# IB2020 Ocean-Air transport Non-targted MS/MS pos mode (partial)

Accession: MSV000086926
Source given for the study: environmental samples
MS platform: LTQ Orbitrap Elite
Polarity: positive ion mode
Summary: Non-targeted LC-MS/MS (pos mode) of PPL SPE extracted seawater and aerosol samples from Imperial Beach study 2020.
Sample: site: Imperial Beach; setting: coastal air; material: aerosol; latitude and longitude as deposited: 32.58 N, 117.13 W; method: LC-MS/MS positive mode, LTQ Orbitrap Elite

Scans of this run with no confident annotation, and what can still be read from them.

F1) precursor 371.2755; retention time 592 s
strong (>30%): 371.277 [precursor]
weak (<5%): 81.069 [C6H9+] 83.085 [C6H11+] 85.065 [C5H9O+] 93.069 [C7H9+] 95.085 [C7H11+] 97.101 [C7H13+] 105.069 [C8H9+] 107.085 [C8H11+] 109.101 [C8H13+] 111.080 [C7H11O+] 121.101 [C9H13+] 123.080 [C8H11O+] 123.116 [C9H15+] 125.096 [C8H13O+] 127.111 [C8H15O+] 133.101 [C10H13+] 135.080 [C9H11O+] 135.117 [C10H15+] 143.070 [C7H11O3+] 145.100 [C11H13+] 147.116 [C11H15+] 149.095 [C10H13O+] 149.132 [C11H17+] 155.106 [C9H15O2+] 161.132 [C12H17+] 173.116 [C9H17O3+] 189.111 [C9H17O4+] 311.163 351.994 353.173 353.210 353.247 353.284 359.998 361.001
Result: Tentative composition C21H39O5+. (p = 0.78)

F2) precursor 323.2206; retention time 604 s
strong (>30%): 263.200 [C17H27O2+ loss of C2H4O2] 291.195 [C18H27O3+ loss of CH4O]
medium (5-30%): 95.082 107.082 109.098 121.098 125.092 151.108 165.087 171.098 179.106 [C11H15O2+] 181.122 [C11H17O2+] 193.122 [C12H17O2+] 245.189 [C17H25O+ loss of C2H6O3] 267.136 273.184 [C18H25O2+ loss of CH6O2] 287.998 305.247
weak (<5%): 95.089 97.098 109.105 113.092 123.113 135.077 135.113 137.093 139.108 149.129 153.087 155.103 161.129 163.144 165.123 249.183 287.237 291.228
Result: Likely formula C19H30O4 ([M+H]+, ion C19H31O4+). This scan alone may not settle the call. (p = 0.90)

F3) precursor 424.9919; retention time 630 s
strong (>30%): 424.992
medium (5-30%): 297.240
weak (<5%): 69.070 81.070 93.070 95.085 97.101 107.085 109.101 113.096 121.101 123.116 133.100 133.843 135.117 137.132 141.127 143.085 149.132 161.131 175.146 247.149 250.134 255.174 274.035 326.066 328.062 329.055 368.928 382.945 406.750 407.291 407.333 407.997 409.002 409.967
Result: Losses from the precursor: C3H6 to 382.945. By mass alone: 149.132 C11H17+, 143.085 C11H11+, 141.127 C9H17O+, 137.132 C10H17+, 135.117 C10H15+, 133.100 C10H13+, 123.116 C9H15+, 121.101 C9H13+, 113.096 C7H13O+, 109.101 C8H13+, 107.085 C8H11+, 97.101 C7H13+, 95.085 C7H11+, 93.070 C7H9+, 81.070 C6H9+, 69.070 C5H9+.

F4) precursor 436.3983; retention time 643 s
strong (>30%): 89.059 133.086 195.122 [C8H19O5+] 436.394 [precursor]
medium (5-30%): 55.910 66.073 71.086 [C5H11+] 79.891 85.101 [C6H13+] 95.085 [C7H11+] 107.070 [C4H11O3+] 123.117 [C9H15+] 177.113 186.075 199.061 266.966 274.075 297.197 306.883 351.772 380.948 391.339 418.086
Result: [M+NH4]+ of C24H50O5; a weak lead is 2-[2-[2-(2-hexadecoxyethoxy)ethoxy]ethoxy]ethanol, CCCCCCCCCCCCCCCCOCCOCCOCCOCCO or something close to it. Class: Organooxygen compounds. (p = 0.52).
Ranked candidates for C24H50O5 [M+NH4]+: 2-[2-[2-(2-hexadecoxyethoxy)ethoxy]ethoxy]ethanol, CCCCCCCCCCCCCCCCOCCOCCOCCOCCO (0.37); other (0.63)

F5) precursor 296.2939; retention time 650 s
strong (>30%): 296.294 [precursor]
weak (<5%): 69.069 [C5H9+] 71.085 [C5H11+] 81.069 [C6H9+] 83.085 [C6H11+] 95.085 [C7H11+] 97.101 [C7H13+] 109.100 [C8H13+] 111.117 [C8H15+] 114.091 [C6H12NO+] 121.101 [C9H13+] 128.106 [C7H14NO+] 135.116 [C10H15+] 139.111 [C9H15O+] 149.132 [C11H17+] 261.257 [C19H33+ loss of H2O + NH3] 279.268 [C19H35O+ loss of NH3]
Result: A weak lead: FA 19:1 amide, C19H37NO, [M+H]+. (p = 0.58)

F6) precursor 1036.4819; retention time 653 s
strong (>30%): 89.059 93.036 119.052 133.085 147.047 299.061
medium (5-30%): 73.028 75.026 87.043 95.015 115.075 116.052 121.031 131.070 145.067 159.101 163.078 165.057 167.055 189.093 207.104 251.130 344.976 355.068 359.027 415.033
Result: By mass alone: 159.101 C8H15O3+, 133.085 C6H13O3+, 131.070 C6H11O3+, 115.075 C6H11O2+, 89.059 C4H9O2+, 87.043 C4H7O2+, 73.028 C3H5O2+. Possible markers: 133.085 (polyethylene glycol unit), 89.059 (polyethylene glycol unit).

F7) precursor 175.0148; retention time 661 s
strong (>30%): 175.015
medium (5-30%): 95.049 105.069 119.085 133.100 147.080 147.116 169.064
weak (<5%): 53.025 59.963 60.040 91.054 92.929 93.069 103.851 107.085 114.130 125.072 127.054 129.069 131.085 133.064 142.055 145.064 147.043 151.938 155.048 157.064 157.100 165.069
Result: Losses from the precursor: HPO3 to 95.049. By mass alone: 95.049 C6H7O+, 91.054 C7H7+. Possible markers: 91.054 (benzyl or tropylium).

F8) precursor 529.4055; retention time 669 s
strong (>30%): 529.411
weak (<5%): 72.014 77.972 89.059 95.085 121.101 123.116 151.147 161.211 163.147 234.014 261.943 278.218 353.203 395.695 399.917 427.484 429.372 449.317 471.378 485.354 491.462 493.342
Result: By mass alone: 151.147 C11H19+, 123.116 C9H15+, 121.101 C9H13+, 89.059 C4H9O2+. Possible markers: 89.059 (polyethylene glycol unit).
